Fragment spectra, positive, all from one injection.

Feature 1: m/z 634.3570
260.1640 67 C16H22NO2+
261.1650 14
278.1729 35 C14H25NNaO3+
320.1843 20
380.2075 13 C20H30NO6+
402.1883 16 C20H29NNaO6+
462.2085 18 C22H33NNaO8+
514.3154 19
574.3363 35
634.3550 100 C32H53NNaO10+ precursor
Result: Ion formula probably C32H53NNaO10+. Estimated probability 0.56. RT = 7.0 min

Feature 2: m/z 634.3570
214.1595 13 C15H20N+
260.1642 81 C16H22NO2+
278.1738 28
320.1828 12 C16H27NNaO4+
402.1884 15 C20H29NNaO6+
462.2071 17 C22H33NNaO8+
514.3117 20 C28H45NNaO6+
522.2318 13 C24H37NNaO10+
574.3340 45 C30H49NNaO8+ (C2H4O2 lost)
634.3554 100 C32H53NNaO10+ precursor
Result: Ion formula probably C32H53NNaO10+. Estimated probability 0.56. RT = 7.0 min

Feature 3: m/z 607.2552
474.2005 8 C27H28N3O5+
476.2180 15 C27H30N3O5+
519.2393 21 C32H31N4O3+ (C3H4O3 lost)
531.2448 11
547.2329 29 C33H31N4O4+ (C2H4O2 lost)
548.2358 12
549.2520 13 C33H33N4O4+ (C2H2O2 lost)
579.2593 36 C34H35N4O5+ (CO lost)
580.2654 11
607.2554 100 C35H35N4O6+ precursor
Result: Ion formula probably C35H35N4O6+. This scan alone may not settle the call. Estimated probability 0.82. RT = 7.0 min

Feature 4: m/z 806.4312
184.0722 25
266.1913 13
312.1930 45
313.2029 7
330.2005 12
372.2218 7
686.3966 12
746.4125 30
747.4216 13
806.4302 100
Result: Neutral losses: C2H4O2 to 746.4125. RT = 7.1 min

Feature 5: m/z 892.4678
292.2037 21 C19H27NNa+
293.2106 6 C18H29O3+
320.1937 8
338.2143 37
398.2332 15 C24H32NO4+
638.3121 6 C30H49NNaO12+
660.3046 6
832.4468 17
833.4467 9
892.4617 100 C44H71NNaO16+ precursor
Result: Ion formula probably C44H71NNaO16+. This scan alone may not settle the call. Estimated probability 0.81. RT = 7.1 min

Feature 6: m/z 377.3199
107.0856 9 C8H11+
142.0768 7
149.1330 14 C11H17+
157.1004 100 C12H13+
158.1042 11
159.1161 45 C12H15+
160.1216 8
197.1321 9 C15H17+
253.1939 7 C19H25+
377.3196 65 C28H41+ precursor
Result: Ion formula probably C28H41+. Estimated probability 0.75. RT = 7.2 min

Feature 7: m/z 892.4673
292.2026 13 C19H27NNa+
310.2129 6 C19H29NNaO+
336.1784 7 C16H27NNaO5+
338.2077 17 C20H29NNaO2+
398.2294 13 C22H33NNaO4+
721.3218 7
772.4191 10 C37H65NaO15+•
832.4403 30 C42H67NNaO14+ (C2H4O2 lost)
833.4288 10
892.4662 100 C44H71NNaO16+ precursor
Result: Ion formula probably C44H71NNaO16+. This scan alone may not settle the call. Estimated probability 0.77. RT = 7.2 min

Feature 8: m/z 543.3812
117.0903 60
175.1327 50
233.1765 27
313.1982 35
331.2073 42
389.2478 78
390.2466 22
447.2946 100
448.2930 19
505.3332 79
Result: No confident match or formula. RT = 7.2 min

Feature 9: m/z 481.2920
145.1010 1
355.2242 64 C21H32NaO3+
356.2282 16
357.2316 1
373.2317 4
481.2924 100 C28H42NaO5+ precursor
Result: Ion C28H42NaO5+, likely [M+Na]+ of C28H42O5; structure open. Likely class: Prenol lipids. Estimated probability 0.81. RT = 7.3 min.
Possible structures for C28H42O5 [M+Na]+ (probability): 0.30 Chaxine B, CC(C)C(C)C=CC(C)C1CCC2C(=CC(=O)OC3(C)CCC(O)CC3=O)C(=O)CCC21C; 0.05 CC(C)C(C)C=CC(C)C1CCC2C(=CC(=O)OC3CCC(C)(O)C(=O)C3)C(=O)CCC21C; 0.65 other

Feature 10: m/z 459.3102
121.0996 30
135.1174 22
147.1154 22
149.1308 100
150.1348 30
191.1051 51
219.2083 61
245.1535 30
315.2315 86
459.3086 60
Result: Ion formula C28H43O5+; adduct and structure open. This scan alone may not settle the call. RT = 7.3 min

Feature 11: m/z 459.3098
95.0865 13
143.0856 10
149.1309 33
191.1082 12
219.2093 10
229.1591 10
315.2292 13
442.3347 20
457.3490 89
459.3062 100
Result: Low-mass fragments fit 143.0856 C11H11+. RT = 7.3 min

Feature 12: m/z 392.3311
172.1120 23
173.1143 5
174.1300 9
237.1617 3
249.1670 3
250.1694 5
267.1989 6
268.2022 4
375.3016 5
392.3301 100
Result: Ion formula probably C28H42N+. This scan alone may not settle the call. RT = 7.4 min

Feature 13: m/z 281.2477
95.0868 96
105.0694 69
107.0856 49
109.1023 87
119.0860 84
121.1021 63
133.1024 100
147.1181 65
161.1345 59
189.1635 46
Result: Ion formula C18H33O2+; adduct and structure open. This scan alone may not settle the call. RT = 7.4 min

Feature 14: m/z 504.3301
150.1264 11
153.0896 7
165.0910 21 C10H13O2+
181.1221 41 C11H17O2+
197.0829 26 C13H11NO+•
236.1263 30 C11H19NNaO3+
392.2030 24 C19H31NNaO6+
393.2052 10
444.3067 15 C25H43NNaO4+ (C2H4O2 lost)
504.3298 100 C27H47NNaO6+ precursor
Result: Ion formula probably C27H47NNaO6+. This scan alone may not settle the call. Estimated probability 0.73. RT = 7.5 min

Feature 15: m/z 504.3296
181.1208 13
190.1198 14 C10H17NNaO+
197.0805 23 C10H13O4+
236.1298 32
254.1390 32 C13H20NO4+
332.1821 27 C17H27NNaO4+
388.2452 15 C21H35NNaO4+
392.2037 30 C19H31NNaO6+
444.3032 29
504.3315 100 C27H47NNaO6+ precursor
Result: Ion formula probably C27H47NNaO6+. Estimated probability 0.74. RT = 7.5 min

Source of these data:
Organism or sample type: Atta texana
Mass spectrometer: maXis
Extract: dichloromethane-methanol (2:1)
Setting: fungus garden layer B
Material: fungus garden
Method: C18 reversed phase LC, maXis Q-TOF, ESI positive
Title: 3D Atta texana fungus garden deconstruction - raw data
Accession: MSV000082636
